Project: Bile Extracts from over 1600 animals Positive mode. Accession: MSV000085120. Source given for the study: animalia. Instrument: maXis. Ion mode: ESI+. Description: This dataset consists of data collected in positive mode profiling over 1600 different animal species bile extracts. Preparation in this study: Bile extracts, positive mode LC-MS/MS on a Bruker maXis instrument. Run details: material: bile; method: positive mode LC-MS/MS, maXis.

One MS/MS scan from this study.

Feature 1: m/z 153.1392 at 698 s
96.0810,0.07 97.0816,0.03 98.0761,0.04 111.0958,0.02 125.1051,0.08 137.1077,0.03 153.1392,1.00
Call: Composition C9H17N2+; not identified further.
